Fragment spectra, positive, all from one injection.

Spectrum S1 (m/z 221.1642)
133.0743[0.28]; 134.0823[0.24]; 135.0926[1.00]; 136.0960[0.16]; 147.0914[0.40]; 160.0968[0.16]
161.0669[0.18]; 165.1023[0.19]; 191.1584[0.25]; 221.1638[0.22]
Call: Tentative composition C13H21N2O+. Some main peaks are unassigned, so the spectrum may be mixed. Retention 2.5 min.

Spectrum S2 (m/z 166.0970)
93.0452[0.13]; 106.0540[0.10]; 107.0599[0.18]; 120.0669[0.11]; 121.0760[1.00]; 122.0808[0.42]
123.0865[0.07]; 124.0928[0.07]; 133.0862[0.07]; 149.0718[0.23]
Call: Likely formula C8H11N3O ([M+H]+, ion C8H12N3O+). Estimated probability 0.83. Retention 2.8 min.
Assigned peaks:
  m/z 93.0452 C5H5N2+ (C3H7NO lost)
  m/z 107.0599 C6H7N2+ (C2H5NO lost)
  m/z 120.0669 C7H8N2+•
  m/z 121.0760 C7H9N2+ (CH3NO lost)
  m/z 149.0718 C8H9N2O+ (NH3 lost)

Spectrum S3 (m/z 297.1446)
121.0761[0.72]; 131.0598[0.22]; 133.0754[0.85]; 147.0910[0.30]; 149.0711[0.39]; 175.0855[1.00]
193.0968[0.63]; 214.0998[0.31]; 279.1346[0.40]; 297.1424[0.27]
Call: Likely formula C14H20N2O5 ([M+H]+, ion C14H21N2O5+). Estimated probability 0.78. Retention 2.8 min.
Assigned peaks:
  m/z 121.0761 C7H9N2+
  m/z 131.0598 C8H7N2+
  m/z 133.0754 C8H9N2+
  m/z 149.0711 C8H9N2O+
  m/z 175.0855 C10H11N2O+
  m/z 193.0968 C10H13N2O2+
  m/z 279.1346 C14H19N2O4+ (H2O lost)
  m/z 297.1424 C14H21N2O5+ precursor
Chance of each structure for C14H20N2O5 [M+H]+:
  COCCOCC(=O)N(CCC(=O)O)c1ccccc1N: 0.20
  COCCN(CCC(=O)OC)c1ccc(C)cc1[N+](=O)[O-]: 0.03
  something else: 0.77

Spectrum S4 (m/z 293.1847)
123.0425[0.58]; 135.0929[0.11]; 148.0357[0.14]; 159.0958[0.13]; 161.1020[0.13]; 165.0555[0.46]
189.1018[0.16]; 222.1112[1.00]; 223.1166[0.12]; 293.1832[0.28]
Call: Tentative composition C16H25N2O3+. Possibly formed in the source. Estimated probability 0.50. Retention 2.9 min.
Assigned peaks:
  m/z 165.0555 C9H9O3+
  m/z 189.1018 C11H13N2O+
  m/z 222.1112 C12H16NO3+ (C4H9N lost)
  m/z 293.1832 C16H25N2O3+ precursor

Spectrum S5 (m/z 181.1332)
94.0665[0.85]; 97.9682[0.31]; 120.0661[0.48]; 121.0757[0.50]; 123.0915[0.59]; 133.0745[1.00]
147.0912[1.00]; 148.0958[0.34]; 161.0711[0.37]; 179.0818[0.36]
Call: The ion is C10H17N2O+. This scan alone may not settle the call. Some main peaks are unassigned, so the spectrum may be mixed. Retention 2.9 min.

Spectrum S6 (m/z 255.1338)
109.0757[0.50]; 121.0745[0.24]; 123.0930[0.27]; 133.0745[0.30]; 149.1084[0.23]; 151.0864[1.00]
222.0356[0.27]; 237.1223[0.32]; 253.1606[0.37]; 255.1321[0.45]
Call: Tentative composition C12H19N2O4+. Estimated probability 0.60. Retention 2.9 min.
Assigned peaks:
  m/z 109.0757 C6H9N2+
  m/z 149.1084 C9H13N2+
  m/z 151.0864 C8H11N2O+
  m/z 237.1223 C12H17N2O3+ (H2O lost)
  m/z 255.1321 C12H19N2O4+ precursor

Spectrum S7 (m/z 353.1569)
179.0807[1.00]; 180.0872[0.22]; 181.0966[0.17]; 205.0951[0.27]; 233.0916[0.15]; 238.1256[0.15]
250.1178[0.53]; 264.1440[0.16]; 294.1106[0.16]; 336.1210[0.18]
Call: Unknown. Retention 2.9 min.

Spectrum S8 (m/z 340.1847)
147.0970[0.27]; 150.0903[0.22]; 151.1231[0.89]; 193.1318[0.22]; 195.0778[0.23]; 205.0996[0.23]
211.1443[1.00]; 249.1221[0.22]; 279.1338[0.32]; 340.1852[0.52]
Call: Mass differences fit C3H9NO2 to 249.1221. Low-mass fragments fit 151.1231 C9H15N2+. Retention 3.0 min.

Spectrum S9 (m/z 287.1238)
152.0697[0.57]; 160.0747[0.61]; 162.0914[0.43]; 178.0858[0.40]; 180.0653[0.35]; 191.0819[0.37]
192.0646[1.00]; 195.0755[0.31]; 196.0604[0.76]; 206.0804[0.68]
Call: Formula candidates: C12H19N2O6+ (84% of fragment height). Mass differences fit C3H9NO2 to 196.0604. Retention 3.0 min.

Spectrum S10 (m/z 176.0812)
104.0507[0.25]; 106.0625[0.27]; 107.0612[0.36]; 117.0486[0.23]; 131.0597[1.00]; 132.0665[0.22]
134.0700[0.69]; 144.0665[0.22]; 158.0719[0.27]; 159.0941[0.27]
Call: Tentative composition C9H10N3O+. Some main peaks are unassigned, so the spectrum may be mixed. Retention 3.0 min.

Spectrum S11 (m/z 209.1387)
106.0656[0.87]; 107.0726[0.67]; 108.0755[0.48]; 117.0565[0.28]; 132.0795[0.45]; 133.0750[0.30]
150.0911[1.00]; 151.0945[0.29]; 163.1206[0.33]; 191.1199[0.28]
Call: Formula candidates: C10H17N4O+ (59% of fragment height). Low-mass fragments fit 106.0656 C7H8N+. Retention 3.1 min.

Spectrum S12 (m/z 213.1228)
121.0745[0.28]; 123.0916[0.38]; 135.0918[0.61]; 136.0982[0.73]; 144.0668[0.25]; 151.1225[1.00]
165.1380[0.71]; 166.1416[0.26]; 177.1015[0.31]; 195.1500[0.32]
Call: Likely formula C10H16N2O3 ([M+H]+, ion C10H17N2O3+). Estimated probability 0.78. Retention 3.1 min.
Assigned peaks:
  m/z 123.0916 C7H11N2+ (C3H6O3 lost)
  m/z 136.0982 C8H12N2+•
  m/z 151.1225 C9H15N2+ (CH2O3 lost)
  m/z 177.1015 C10H13N2O+ (2 H2O lost)
Chance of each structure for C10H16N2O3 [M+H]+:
  OCCc1cnc(CCO)c(CCO)n1 (in silico): 0.04
  CCc1nc(C(O)CO)cnc1CCO (in silico): 0.03
  CC(O)c1nc(CCO)cnc1CCO (in silico): 0.03
  something else: 0.90

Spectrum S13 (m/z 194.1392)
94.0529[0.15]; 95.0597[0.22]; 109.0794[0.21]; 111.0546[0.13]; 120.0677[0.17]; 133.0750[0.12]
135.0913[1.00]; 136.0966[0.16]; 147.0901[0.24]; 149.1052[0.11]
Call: Tentative composition C9H16N5+. Estimated probability 0.66. Retention 3.2 min.
Assigned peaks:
  m/z 94.0529 C5H6N2+•
  m/z 95.0597 C5H7N2+ (C4H9N3 lost)
  m/z 120.0677 C7H8N2+•
  m/z 133.0750 C8H9N2+ (CH7N3 lost)
Chance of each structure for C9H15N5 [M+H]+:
  Alvameline, CCn1nnc(C2=CCCN(C)C2)n1: 0.19
  4-ethyl-5-pyrimidin-5-ylpyrazolidin-3-amine, CCC1C(N)NNC1c1cncnc1: 0.03
  something else: 0.78

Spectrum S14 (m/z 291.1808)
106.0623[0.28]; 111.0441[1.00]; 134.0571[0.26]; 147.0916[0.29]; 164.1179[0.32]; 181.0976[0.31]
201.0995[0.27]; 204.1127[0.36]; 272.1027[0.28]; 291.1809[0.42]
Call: Unknown. Retention 3.2 min.

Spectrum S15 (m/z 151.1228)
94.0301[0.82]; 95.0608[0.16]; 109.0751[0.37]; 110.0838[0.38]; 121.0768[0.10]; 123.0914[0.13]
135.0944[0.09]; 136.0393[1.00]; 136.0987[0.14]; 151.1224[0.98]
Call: Likely formula C9H14N2 ([M+H]+, ion C9H15N2+). Retention 3.3 min.

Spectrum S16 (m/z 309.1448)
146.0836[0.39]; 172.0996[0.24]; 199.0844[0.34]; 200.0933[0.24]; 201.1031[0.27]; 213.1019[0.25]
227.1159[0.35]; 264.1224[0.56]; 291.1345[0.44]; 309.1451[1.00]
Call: Likely formula C15H20N2O5 ([M+H]+, ion C15H21N2O5+). Estimated probability 0.85. Retention 3.3 min.
Assigned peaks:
  m/z 146.0836 C9H10N2+•
  m/z 172.0996 C11H12N2+•
  m/z 199.0844 C9H13NO4+•
  m/z 200.0933 C12H12N2O+•
  m/z 201.1031 C12H13N2O+
  m/z 213.1019 C13H13N2O+ (C2H8O4 lost)
  m/z 227.1159 C11H17NO4+•
  m/z 264.1224 C14H18NO4+ (CH3NO lost)
  m/z 291.1345 C15H19N2O4+ (H2O lost)
  m/z 309.1451 C15H21N2O5+ precursor

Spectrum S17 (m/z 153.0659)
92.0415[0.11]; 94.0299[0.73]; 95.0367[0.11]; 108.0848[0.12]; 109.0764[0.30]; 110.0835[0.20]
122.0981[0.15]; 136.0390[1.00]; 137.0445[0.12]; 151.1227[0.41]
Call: Likely formula C7H8N2O2 ([M+H]+, ion C7H9N2O2+). Estimated probability 0.90. Retention 3.3 min.
Assigned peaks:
  m/z 94.0299 C5H4NO+ (C2H5NO lost)
  m/z 95.0367 C5H5NO+•
  m/z 109.0764 C6H9N2+ (CO2 lost)
  m/z 136.0390 C7H6NO2+ (NH3 lost)

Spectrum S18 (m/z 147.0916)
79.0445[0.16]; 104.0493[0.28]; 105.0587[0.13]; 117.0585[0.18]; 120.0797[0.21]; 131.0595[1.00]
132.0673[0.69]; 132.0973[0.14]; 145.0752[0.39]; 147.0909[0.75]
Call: [M+H]+ of C9H10N2; best candidate, uncertain: Dimethylbenzimidazole, Cc1cc2nc[nH]c2cc1C. Estimated probability 0.62. Retention 3.3 min.
Assigned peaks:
  m/z 104.0493 C7H6N+ (C2H5N lost)
  m/z 120.0797 C8H10N+ (HCN lost)
  m/z 131.0595 C8H7N2+ (CH4 lost)
  m/z 132.0673 C8H8N2+•
Chance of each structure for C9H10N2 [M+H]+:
  Dimethylbenzimidazole, Cc1cc2nc[nH]c2cc1C: 0.62
  something else: 0.38

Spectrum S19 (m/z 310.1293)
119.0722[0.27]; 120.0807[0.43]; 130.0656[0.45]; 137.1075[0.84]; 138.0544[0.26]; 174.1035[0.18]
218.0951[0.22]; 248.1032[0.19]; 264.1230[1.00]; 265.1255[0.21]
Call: Tentative composition C15H20NO6+. Estimated probability 0.81. Retention 3.3 min.
Assigned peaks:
  m/z 119.0722 C8H9N+•
  m/z 120.0807 C8H10N+
  m/z 130.0656 C9H8N+
  m/z 138.0544 C7H8NO2+
  m/z 174.1035 C12H14O+•
  m/z 218.0951 C13H14O3+•
  m/z 248.1032 C14H16O4+•
  m/z 264.1230 C14H18NO4+ (CH2O2 lost)

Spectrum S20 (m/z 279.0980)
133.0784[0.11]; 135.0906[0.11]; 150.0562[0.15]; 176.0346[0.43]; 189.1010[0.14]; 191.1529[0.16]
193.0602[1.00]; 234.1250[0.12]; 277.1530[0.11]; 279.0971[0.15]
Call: Tentative composition C13H15N2O5+. Estimated probability 0.57. Retention 3.3 min.
Assigned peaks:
  m/z 176.0346 C9H6NO3+
  m/z 189.1010 C11H13N2O+ (C2H2O4 lost)
  m/z 193.0602 C9H9N2O3+ (C4H6O2 lost)
  m/z 279.0971 C13H15N2O5+ precursor

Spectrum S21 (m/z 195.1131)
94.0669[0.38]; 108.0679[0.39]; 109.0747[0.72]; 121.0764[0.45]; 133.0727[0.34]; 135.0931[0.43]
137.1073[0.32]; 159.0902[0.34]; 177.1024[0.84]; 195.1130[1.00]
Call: Likely formula C10H14N2O2 ([M+H]+, ion C10H15N2O2+). Retention 3.4 min.

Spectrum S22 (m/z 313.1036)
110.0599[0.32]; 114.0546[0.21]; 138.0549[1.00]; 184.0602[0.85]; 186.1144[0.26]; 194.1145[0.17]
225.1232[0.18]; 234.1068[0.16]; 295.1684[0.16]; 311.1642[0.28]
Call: Formula candidates: C13H17N2O7+ (66% of fragment height). Mass differences fit C5H7NO3 to 184.0602. Low-mass fragments fit 114.0546 C5H8NO2+. Retention 3.4 min.

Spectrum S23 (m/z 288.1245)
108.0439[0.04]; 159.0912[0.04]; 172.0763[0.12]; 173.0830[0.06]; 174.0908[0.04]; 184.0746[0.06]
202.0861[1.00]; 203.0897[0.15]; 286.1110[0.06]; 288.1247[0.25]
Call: Tentative composition C16H18NO4+. This scan alone may not settle the call. Estimated probability 0.69. Retention 3.4 min.
Assigned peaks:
  m/z 172.0763 C11H10NO+
  m/z 174.0908 C11H12NO+
  m/z 184.0746 C12H10NO+
  m/z 202.0861 C12H12NO2+ (C4H6O2 lost)
  m/z 288.1247 C16H18NO4+ precursor

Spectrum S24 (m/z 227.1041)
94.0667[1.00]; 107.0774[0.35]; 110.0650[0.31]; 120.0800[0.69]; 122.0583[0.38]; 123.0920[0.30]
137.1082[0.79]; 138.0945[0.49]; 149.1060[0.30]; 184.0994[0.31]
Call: Mass differences fit HNCO to 184.0994. Low-mass fragments fit 137.1082 C8H13N2+, 123.0920 C7H11N2+. Retention 3.4 min.

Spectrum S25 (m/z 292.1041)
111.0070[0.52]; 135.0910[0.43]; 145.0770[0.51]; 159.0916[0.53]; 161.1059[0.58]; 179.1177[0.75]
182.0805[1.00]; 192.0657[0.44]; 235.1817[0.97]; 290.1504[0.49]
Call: Tentative composition C11H18NO8+. This scan alone may not settle the call. Some main peaks are unassigned, so the spectrum may be mixed. Retention 3.5 min.

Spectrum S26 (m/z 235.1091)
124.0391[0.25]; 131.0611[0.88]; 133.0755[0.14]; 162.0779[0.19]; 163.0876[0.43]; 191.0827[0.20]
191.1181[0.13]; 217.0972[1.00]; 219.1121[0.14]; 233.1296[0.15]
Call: Likely formula C12H14N2O3 ([M+H]+, ion C12H15N2O3+). Estimated probability 0.77. Retention 3.5 min.
Assigned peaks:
  m/z 124.0391 C6H6NO2+
  m/z 131.0611 C8H7N2+
  m/z 133.0755 C8H9N2+
  m/z 162.0779 C9H10N2O+•
  m/z 163.0876 C9H11N2O+ (C3H4O2 lost)
  m/z 191.0827 C10H11N2O2+ (C2H4O lost)
  m/z 191.1181 C11H15N2O+ (CO2 lost)
  m/z 217.0972 C12H13N2O2+ (H2O lost)

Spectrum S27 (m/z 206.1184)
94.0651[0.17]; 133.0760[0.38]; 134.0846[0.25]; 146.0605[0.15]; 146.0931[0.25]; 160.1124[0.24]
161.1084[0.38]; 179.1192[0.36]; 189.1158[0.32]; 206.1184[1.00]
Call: Likely formula C12H15NO2 ([M+H]+, ion C12H16NO2+). Retention 3.5 min.

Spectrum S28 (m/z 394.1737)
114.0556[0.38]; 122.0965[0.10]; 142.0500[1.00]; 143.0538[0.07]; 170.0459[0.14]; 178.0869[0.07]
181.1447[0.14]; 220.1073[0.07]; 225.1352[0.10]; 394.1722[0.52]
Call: Likely formula C17H23N5O6 ([M+H]+, ion C17H24N5O6+). Estimated probability 0.75. Retention 3.6 min.
Assigned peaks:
  m/z 114.0556 C5H8NO2+
  m/z 122.0965 C8H12N+
  m/z 142.0500 C6H8NO3+
  m/z 178.0869 C10H12NO2+
  m/z 181.1447 C9H17N4+
  m/z 220.1073 C11H14N3O2+
  m/z 225.1352 C10H17N4O2+
  m/z 394.1722 C17H24N5O6+ precursor

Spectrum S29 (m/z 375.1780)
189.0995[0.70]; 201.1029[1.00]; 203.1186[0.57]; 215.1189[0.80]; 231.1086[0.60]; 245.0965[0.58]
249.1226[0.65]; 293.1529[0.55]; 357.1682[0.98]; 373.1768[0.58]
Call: Tentative composition C16H27N2O8+. This scan alone may not settle the call. Estimated probability 0.73. Retention 3.6 min.
Assigned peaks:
  m/z 201.1029 C12H13N2O+
  m/z 203.1186 C12H15N2O+
  m/z 215.1189 C13H15N2O+
  m/z 245.0965 C6H17N2O8+
  m/z 249.1226 C13H17N2O3+

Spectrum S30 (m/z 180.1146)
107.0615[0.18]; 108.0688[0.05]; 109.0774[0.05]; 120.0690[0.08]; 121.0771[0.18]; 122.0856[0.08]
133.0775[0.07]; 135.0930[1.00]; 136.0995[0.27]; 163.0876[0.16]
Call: Likely formula C9H13N3O ([M+H]+, ion C9H14N3O+). Retention 3.8 min.

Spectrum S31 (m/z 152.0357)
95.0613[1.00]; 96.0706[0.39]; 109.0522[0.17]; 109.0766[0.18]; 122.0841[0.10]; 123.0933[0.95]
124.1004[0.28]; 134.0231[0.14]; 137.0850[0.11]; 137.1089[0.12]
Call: No confident match or formula. Retention 3.8 min.

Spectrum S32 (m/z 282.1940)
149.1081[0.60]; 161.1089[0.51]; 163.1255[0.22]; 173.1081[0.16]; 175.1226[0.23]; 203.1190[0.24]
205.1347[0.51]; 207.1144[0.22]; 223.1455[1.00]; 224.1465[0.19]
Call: Tentative composition C13H24N5O2+. Estimated probability 0.65. Retention 3.8 min.
Assigned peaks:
  m/z 149.1081 C9H13N2+
  m/z 173.1081 C11H13N2+
  m/z 175.1226 C11H15N2+
  m/z 203.1190 C12H15N2O+ (CH9N3O lost)
  m/z 205.1347 C12H17N2O+ (CH7N3O lost)
  m/z 223.1455 C12H19N2O2+ (CH5N3 lost)

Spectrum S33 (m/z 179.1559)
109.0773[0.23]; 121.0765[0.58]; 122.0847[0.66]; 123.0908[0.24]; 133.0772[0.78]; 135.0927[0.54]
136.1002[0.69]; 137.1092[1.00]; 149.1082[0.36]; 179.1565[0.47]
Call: Mass differences fit C3H6 to 137.1092. Retention 3.8 min.

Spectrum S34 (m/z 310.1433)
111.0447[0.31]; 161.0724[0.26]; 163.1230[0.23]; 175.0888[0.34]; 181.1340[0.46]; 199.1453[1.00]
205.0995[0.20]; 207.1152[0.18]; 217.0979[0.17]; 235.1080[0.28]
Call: Tentative composition C13H25ClNO5+. This spectrum alone may not be enough to confirm it. Estimated probability 0.54. Retention 3.8 min.
Assigned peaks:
  m/z 111.0447 C6H7O2+
  m/z 161.0724 C8H14ClO+
  m/z 175.0888 C9H16ClO+
  m/z 205.0995 C10H18ClO2+
  m/z 207.1152 C10H20ClO2+
  m/z 217.0979 C11H18ClO2+ (C2H7NO3 lost)
  m/z 235.1080 C11H20ClO3+ (C2H5NO2 lost)

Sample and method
Source: Solanum tuberosum
Mass spectrometer: maXis Impact
Study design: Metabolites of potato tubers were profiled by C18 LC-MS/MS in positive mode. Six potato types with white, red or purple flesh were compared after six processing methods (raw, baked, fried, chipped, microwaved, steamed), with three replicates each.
Run details: method: C18 reversed-phase, positive polarity, maXis Impact; strain: Russet Burbank; material: potato tuber; flesh color: White; treatment: Chips
Study: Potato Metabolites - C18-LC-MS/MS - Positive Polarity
Tags: Potato metabolites
